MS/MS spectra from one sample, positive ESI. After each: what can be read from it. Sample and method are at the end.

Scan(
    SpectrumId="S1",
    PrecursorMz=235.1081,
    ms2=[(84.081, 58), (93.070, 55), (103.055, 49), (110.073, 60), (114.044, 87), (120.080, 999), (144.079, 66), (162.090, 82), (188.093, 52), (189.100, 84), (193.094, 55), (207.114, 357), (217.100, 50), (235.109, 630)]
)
Likely CYCLO(-PHE-SER), O=C1NC(Cc2ccccc2)C(=O)NC1CO or a close isomer (C12H14N2O3, [M+H]+). Likely class: Carboxylic acids and derivatives. Observed at 1.1 min.
Peak assignments: 235.109 = precursor; 207.114 = C11H15N2O2+ (loss of CO); 189.100 = C11H13N2O+ (loss of CH2O2); 162.090 = C10H12NO+ (loss of C2H3NO2); 144.079 = C10H10N+ (loss of C2H5NO3); 120.080 = C8H10N+; 103.055 = C8H7+; 93.070 = C7H9+; 84.081 = C5H10N+
Ranked candidates for C12H14N2O3 [M+H]+: 0.71 CYCLO(-PHE-SER), O=C1NC(Cc2ccccc2)C(=O)NC1CO; 0.29 not listed

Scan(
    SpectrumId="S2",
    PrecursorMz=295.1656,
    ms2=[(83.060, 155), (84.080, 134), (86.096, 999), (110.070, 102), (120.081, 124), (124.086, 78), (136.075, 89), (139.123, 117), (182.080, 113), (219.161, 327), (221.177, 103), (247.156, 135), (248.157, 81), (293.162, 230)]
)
Likely H-Leu-Tyr-OH, CC(C)CC(N)C(=O)NC(Cc1ccc(O)cc1)C(=O)O or a close isomer (C15H22N2O4, [M+H]+). Observed at 1.0 min.
Peak assignments: 182.080 = C9H12NO3+; 139.123 = C8H15N2+; 136.075 = C8H10NO+; 120.081 = C8H10N+; 86.096 = C5H12N+; 84.080 = C5H10N+; 83.060 = C4H7N2+
Ranked candidates for C15H22N2O4 [M+H]+: 0.27 H-Leu-Tyr-OH, CC(C)CC(N)C(=O)NC(Cc1ccc(O)cc1)C(=O)O; 0.15 Ile-Tyr, CCC(C)C(N)C(=O)NC(Cc1ccc(O)cc1)C(=O)O; 0.58 not listed

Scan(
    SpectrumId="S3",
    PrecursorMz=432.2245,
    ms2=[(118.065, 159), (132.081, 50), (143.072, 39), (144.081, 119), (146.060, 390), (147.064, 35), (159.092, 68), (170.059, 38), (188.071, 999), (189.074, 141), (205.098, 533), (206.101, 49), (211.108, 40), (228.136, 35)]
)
Tentatively CC(C)CC(NC(=O)C(N)CC(N)=O)C(=O)NC(Cc1c[nH]c2ccccc12)C(=O)O or a related isomer (C21H29N5O5, [M+H]+). Observed at 0.9 min.
Peak assignments: 211.108 = C10H15N2O3+; 205.098 = C11H13N2O2+; 188.071 = C11H10NO2+; 159.092 = C10H11N2+; 146.060 = C9H8NO+; 144.081 = C10H10N+; 132.081 = C9H10N+; 118.065 = C8H8N+
Ranked candidates for C21H29N5O5 [M+H]+: 0.23 CC(C)CC(NC(=O)C(N)CC(N)=O)C(=O)NC(Cc1c[nH]c2ccccc12)C(=O)O; 0.07 CCC(C)C(NC(=O)C(N)CC(N)=O)C(=O)NC(Cc1c[nH]c2ccccc12)C(=O)O; 0.70 not listed

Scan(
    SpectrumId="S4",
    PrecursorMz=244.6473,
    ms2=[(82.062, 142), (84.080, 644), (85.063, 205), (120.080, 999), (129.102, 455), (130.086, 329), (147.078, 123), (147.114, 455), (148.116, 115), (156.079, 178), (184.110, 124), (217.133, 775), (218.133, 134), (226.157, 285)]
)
Not annotated. Observed at 0.9 min.

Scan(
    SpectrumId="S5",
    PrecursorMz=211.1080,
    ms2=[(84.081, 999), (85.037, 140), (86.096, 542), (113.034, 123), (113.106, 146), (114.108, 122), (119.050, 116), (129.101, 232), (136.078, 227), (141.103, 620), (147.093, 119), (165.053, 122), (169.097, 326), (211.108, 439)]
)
Tentative composition C10H15N2O3+. Observed at 0.7 min.
Peak assignments: 211.108 = precursor; 169.097 = C8H13N2O2+ (loss of C2H2O); 165.053 = C9H9O3+ (loss of CH6N2); 141.103 = C7H13N2O+ (loss of C3H2O2); 129.101 = C6H13N2O+ (loss of C4H2O2); 119.050 = C8H7O+ (loss of C2H8N2O2); 113.106 = C6H13N2+ (loss of C4H2O3); 113.034 = C4H5N2O2+ (loss of C6H10O); 86.096 = C5H12N+; 84.081 = C5H10N+

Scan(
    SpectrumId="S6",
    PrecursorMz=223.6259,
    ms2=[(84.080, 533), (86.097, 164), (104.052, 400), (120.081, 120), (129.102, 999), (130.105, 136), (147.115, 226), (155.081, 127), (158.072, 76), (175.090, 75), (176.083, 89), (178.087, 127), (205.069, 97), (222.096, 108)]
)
No confident match or formula. Observed at 0.5 min.

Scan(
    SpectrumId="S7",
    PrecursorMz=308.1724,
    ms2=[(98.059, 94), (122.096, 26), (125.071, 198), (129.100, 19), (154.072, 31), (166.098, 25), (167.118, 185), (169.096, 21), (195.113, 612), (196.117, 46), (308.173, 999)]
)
Likely formula C14H21N5O3 ([M+H]+, ion C14H22N5O3+). Observed at 0.5 min.
Peak assignments: 308.173 = precursor; 195.113 = C10H15N2O2+; 167.118 = C9H15N2O+; 166.098 = C8H12N3O+; 154.072 = C5H8N5O+; 125.071 = C6H9N2O+; 122.096 = C8H12N+; 98.059 = C5H8NO+

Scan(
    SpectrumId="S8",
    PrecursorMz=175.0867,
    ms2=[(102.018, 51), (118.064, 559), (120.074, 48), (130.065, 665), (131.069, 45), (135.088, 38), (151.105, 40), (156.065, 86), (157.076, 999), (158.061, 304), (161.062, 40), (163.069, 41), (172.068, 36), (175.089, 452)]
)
Likely formula C10H10N2O ([M+H]+, ion C10H11N2O+). This scan alone may not settle the call. Observed at 0.8 min.
Peak assignments: 157.076 = C10H9N2+ (loss of H2O); 130.065 = C9H8N+ (loss of CH3NO); 118.064 = C8H8N+ (loss of C2H3NO)
Ranked candidates for C10H10N2O [M+H]+: 0.31 2-amino-1-(1H-indol-3-yl)ethanone, NCC(=O)c1c[nH]c2ccccc12; 0.69 not listed

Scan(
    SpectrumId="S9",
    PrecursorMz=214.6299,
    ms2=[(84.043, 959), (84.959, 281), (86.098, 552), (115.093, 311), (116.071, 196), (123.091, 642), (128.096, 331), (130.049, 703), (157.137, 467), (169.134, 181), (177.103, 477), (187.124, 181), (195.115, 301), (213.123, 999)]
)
No confident match or formula. Observed at 1.0 min.

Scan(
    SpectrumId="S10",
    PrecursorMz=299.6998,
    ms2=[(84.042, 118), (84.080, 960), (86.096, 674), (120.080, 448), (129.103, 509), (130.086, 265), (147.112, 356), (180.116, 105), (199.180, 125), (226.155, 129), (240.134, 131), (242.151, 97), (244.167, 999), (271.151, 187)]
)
Small ions: 86.096 C5H12N+, 84.080 C5H10N+. Observed at 1.0 min.

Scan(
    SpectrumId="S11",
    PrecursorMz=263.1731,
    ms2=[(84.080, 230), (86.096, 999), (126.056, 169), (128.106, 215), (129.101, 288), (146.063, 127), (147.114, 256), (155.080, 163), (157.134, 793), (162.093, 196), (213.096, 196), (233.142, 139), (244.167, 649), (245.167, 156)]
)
Tentative composition C15H23N2O2+. This scan alone may not settle the call. Observed at 1.0 min.
Peak assignments: 245.167 = C15H21N2O+ (loss of H2O); 162.093 = C10H12NO+; 157.134 = C8H17N2O+; 155.080 = C7H11N2O2+; 147.114 = C6H15N2O2+; 129.101 = C6H13N2O+; 128.106 = C7H14NO+; 126.056 = C6H8NO2+; 86.096 = C5H12N+; 84.080 = C5H10N+

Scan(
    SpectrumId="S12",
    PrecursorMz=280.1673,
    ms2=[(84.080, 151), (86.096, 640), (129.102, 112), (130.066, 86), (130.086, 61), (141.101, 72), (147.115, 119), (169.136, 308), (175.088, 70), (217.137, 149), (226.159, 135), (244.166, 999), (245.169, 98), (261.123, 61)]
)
Small ions: 86.096 C5H12N+, 84.080 C5H10N+. Observed at 1.1 min.

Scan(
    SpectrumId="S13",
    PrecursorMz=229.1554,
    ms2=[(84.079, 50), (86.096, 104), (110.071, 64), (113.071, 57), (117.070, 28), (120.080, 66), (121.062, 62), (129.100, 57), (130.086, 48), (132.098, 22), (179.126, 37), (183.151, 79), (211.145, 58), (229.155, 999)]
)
Tentative composition C11H21N2O3+. Observed at 0.6 min.
Peak assignments: 229.155 = precursor; 211.145 = C11H19N2O2+ (loss of H2O); 130.086 = C6H12NO2+ (loss of C5H9NO); 121.062 = C3H9N2O3+; 120.080 = C8H10N+; 117.070 = C9H9+; 113.071 = C5H9N2O+; 86.096 = C5H12N+
Ranked candidates for C11H20N2O3 [M+H]+: 0.07 CCC(C)C(NC(=O)C1(CN)CC1)C(=O)O; 0.04 CC(C)CC(NC(=O)CCN1CC1)C(=O)O (in silico); 0.89 not listed

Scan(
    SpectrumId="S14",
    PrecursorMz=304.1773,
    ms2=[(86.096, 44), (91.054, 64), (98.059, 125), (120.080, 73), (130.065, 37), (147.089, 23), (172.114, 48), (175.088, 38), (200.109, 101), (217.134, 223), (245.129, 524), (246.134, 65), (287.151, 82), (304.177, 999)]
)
Likely N=C(N)NCCCC1NC(=O)C(Cc2ccccc2)NC1=O or a close isomer (C15H21N5O2, [M+H]+). Likely class: Carboxylic acids and derivatives. Observed at 0.8 min.
Peak assignments: 304.177 = precursor; 287.151 = C15H19N4O2+ (loss of NH3); 245.129 = C14H17N2O2+ (loss of CH5N3); 217.134 = C13H17N2O+ (loss of C2H5N3O); 175.088 = C10H11N2O+; 130.065 = C9H8N+; 120.080 = C8H10N+; 98.059 = C5H8NO+; 91.054 = C7H7+; 86.096 = C5H12N+
Ranked candidates for C15H21N5O2 [M+H]+: 0.74 N=C(N)NCCCC1NC(=O)C(Cc2ccccc2)NC1=O; 0.26 not listed

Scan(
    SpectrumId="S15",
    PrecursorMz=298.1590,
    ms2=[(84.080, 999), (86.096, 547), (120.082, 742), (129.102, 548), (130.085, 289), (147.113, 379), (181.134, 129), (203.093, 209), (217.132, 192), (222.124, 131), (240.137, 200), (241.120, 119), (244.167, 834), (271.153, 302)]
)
Small ions: 86.096 C5H12N+, 84.080 C5H10N+. Observed at 1.1 min.

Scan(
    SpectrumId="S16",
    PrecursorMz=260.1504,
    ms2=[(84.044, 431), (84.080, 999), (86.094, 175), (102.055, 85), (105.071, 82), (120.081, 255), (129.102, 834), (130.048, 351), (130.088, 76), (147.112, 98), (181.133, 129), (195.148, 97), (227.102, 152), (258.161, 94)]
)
Tentative composition C12H22NO5+. The call may need more than this one scan. Observed at 0.8 min.
Peak assignments: 120.081 = C8H10N+; 102.055 = C4H8NO2+; 84.080 = C5H10N+; 84.044 = C4H6NO+

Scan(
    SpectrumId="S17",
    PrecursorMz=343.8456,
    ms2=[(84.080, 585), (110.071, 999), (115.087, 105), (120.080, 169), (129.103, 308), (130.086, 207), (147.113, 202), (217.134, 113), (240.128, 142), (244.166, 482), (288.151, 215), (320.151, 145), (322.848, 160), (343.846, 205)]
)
Small ions: 115.087 C5H11N2O+, 84.080 C5H10N+. Observed at 0.6 min.

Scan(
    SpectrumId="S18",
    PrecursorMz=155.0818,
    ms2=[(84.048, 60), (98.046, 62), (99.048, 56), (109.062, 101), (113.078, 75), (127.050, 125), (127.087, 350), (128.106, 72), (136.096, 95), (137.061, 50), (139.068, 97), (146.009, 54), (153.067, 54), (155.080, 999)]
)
Tentative composition C7H11N2O2+. Observed at 1.0 min.

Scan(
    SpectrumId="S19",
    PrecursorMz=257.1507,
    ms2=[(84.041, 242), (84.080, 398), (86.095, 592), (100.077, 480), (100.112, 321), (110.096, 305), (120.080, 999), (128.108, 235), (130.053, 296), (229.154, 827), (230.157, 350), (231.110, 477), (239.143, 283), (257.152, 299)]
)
Likely formula C12H20N2O4 ([M+H]+, ion C12H21N2O4+). This scan alone may not settle the call. Observed at 1.2 min.
Peak assignments: 229.154 = C11H21N2O3+ (loss of CO); 128.108 = C7H14NO+; 120.080 = C8H10N+; 110.096 = C7H12N+; 100.112 = C6H14N+; 100.077 = C5H10NO+; 86.095 = C5H12N+; 84.080 = C5H10N+

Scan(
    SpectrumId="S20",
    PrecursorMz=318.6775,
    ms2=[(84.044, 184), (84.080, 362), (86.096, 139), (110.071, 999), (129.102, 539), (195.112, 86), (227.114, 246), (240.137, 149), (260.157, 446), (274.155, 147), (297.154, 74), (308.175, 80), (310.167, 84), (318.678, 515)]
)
Small ions: 86.096 C5H12N+, 84.080 C5H10N+. Observed at 0.8 min.

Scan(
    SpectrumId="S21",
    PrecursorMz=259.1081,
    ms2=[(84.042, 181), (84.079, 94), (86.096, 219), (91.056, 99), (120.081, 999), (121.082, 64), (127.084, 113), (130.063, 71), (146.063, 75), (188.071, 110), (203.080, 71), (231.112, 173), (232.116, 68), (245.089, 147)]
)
Tentative composition C14H15N2O3+. Observed at 1.2 min.
Peak assignments: 245.089 = C13H13N2O3+ (loss of CH2); 231.112 = C13H15N2O2+ (loss of CO); 203.080 = C11H11N2O2+ (loss of C3H4O); 188.071 = C11H10NO2+ (loss of C3H5NO); 120.081 = C8H10N+

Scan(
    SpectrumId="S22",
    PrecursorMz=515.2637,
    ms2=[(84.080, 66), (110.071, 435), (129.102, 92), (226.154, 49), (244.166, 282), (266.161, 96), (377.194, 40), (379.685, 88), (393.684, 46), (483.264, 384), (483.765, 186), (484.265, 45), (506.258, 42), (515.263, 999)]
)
Small ions: 84.080 C5H10N+. Observed at 0.6 min.

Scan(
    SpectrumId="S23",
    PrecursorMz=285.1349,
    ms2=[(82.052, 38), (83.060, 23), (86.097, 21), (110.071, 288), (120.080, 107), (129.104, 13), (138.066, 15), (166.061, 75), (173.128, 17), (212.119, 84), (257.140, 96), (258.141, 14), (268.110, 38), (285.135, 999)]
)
Likely CYCLO(-HIS-PHE), O=C1NC(Cc2cnc[nH]2)C(=O)NC1Cc1ccccc1 or a close isomer (C15H16N4O2, [M+H]+). Observed at 0.8 min.
Peak assignments: 285.135 = precursor; 257.140 = C14H17N4O+ (loss of CO); 166.061 = C7H8N3O2+; 138.066 = C6H8N3O+; 120.080 = C8H10N+; 110.071 = C5H8N3+; 86.097 = C5H12N+; 83.060 = C4H7N2+
Ranked candidates: 0.70 CYCLO(-HIS-PHE), O=C1NC(Cc2cnc[nH]2)C(=O)NC1Cc1ccccc1 as [M+H]+; 0.09 Phe-his, NC(Cc1ccccc1)C(=O)NC(Cc1cnc[nH]1)C(=O)O as [M+H-H2O]+; 0.21 not listed

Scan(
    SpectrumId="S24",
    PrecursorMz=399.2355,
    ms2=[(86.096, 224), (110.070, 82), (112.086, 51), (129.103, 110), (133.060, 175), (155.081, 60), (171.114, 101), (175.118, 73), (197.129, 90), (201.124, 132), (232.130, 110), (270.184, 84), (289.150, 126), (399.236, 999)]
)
Tentative composition C17H31N6O5+. Observed at 1.0 min.
Peak assignments: 399.236 = precursor; 289.150 = C11H21N4O5+; 232.130 = C9H18N3O4+; 201.124 = C9H17N2O3+; 197.129 = C10H17N2O2+; 175.118 = C6H15N4O2+; 171.114 = C8H15N2O2+; 155.081 = C7H11N2O2+; 133.060 = C4H9N2O3+; 129.103 = C6H13N2O+; 112.086 = C5H10N3+; 110.070 = C5H8N3+; 86.096 = C5H12N+

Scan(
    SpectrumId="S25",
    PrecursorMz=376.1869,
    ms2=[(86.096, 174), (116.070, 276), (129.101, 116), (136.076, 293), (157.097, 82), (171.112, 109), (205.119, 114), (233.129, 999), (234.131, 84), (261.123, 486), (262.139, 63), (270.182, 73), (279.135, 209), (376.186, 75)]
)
Likely Pro-Tyr-Pro, O=C(NC(Cc1ccc(O)cc1)C(=O)N1CCCC1C(=O)O)C1CCCN1 or a close isomer (C19H25N3O5, [M+H]+). Observed at 1.1 min.
Peak assignments: 376.186 = precursor; 279.135 = C14H19N2O4+ (loss of C5H7NO); 262.139 = C10H20N3O5+; 261.123 = C14H17N2O3+; 233.129 = C13H17N2O2+; 205.119 = C8H17N2O4+; 171.112 = C8H15N2O2+; 157.097 = C7H13N2O2+; 136.076 = C8H10NO+; 129.101 = C6H13N2O+; 116.070 = C5H10NO2+; 86.096 = C5H12N+
Ranked candidates for C19H25N3O5 [M+H]+: 0.71 Pro-Tyr-Pro, O=C(NC(Cc1ccc(O)cc1)C(=O)N1CCCC1C(=O)O)C1CCCN1; 0.29 not listed

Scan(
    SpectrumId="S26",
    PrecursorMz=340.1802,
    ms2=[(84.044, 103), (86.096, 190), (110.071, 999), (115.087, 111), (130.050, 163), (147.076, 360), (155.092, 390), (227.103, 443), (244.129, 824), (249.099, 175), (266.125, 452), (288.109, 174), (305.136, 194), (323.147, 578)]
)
Small ions: 115.087 C5H11N2O+, 86.096 C5H12N+. Observed at 0.8 min.

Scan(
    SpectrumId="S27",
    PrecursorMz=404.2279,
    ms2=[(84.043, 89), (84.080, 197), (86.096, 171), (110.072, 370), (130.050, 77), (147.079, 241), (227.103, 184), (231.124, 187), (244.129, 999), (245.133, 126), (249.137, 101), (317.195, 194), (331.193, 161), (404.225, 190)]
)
Small ions: 86.096 C5H12N+, 84.080 C5H10N+. Observed at 0.5 min.

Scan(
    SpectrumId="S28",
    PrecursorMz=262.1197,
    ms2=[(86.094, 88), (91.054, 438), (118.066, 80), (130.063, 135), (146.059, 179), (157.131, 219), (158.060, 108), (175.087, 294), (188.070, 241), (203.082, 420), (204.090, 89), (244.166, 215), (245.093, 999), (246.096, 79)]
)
Tentatively Glycyl-tryptophan, NCC(=O)NC(Cc1c[nH]c2ccccc12)C(=O)O or a related isomer (C13H15N3O3, [M+H]+). Observed at 1.2 min.
Peak assignments: 245.093 = C13H13N2O3+ (loss of NH3); 203.082 = C11H11N2O2+ (loss of C2H5NO); 188.070 = C11H10NO2+ (loss of C2H6N2O); 175.087 = C10H11N2O+ (loss of C3H5NO2); 158.060 = C10H8NO+; 146.059 = C9H8NO+; 130.063 = C9H8N+; 118.066 = C8H8N+; 91.054 = C7H7+
Ranked candidates for C13H15N3O3 [M+H]+: 0.37 Glycyl-tryptophan, NCC(=O)NC(Cc1c[nH]c2ccccc12)C(=O)O; 0.63 not listed

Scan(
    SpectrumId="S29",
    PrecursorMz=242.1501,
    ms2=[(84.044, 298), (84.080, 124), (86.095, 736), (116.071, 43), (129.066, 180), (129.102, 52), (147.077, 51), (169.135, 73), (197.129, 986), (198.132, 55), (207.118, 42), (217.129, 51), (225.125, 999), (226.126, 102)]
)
Tentatively CC(C)CC1NC(=O)C(CCC(N)=O)NC1=O or a related isomer (C11H19N3O3, [M+H]+). Likely class: Carboxylic acids and derivatives. Observed at 1.0 min.
Peak assignments: 225.125 = C11H17N2O3+ (loss of NH3); 197.129 = C10H17N2O2+ (loss of CH3NO); 169.135 = C9H17N2O+ (loss of C2H3NO2); 147.077 = C5H11N2O3+ (loss of C6H9N); 129.102 = C6H13N2O+; 129.066 = C5H9N2O2+; 116.071 = C5H10NO2+; 86.095 = C5H12N+; 84.080 = C5H10N+; 84.044 = C4H6NO+
Ranked candidates for C11H19N3O3 [M+H]+: 0.61 CC(C)CC1NC(=O)C(CCC(N)=O)NC1=O; 0.03 3-(5-butan-2-yl-3,6-dioxopiperazin-2-yl)propanamide, CCC(C)C1NC(=O)C(CCC(N)=O)NC1=O (in silico); 0.36 not listed

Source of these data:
Organism: Escherichia coli
Mass spectrometer: maXis 4G
Extract: solid-phase extraction, methanol eluate
Material: culture supernatant
Medium: tryptic soy broth
Title: AMG Bloom Attack
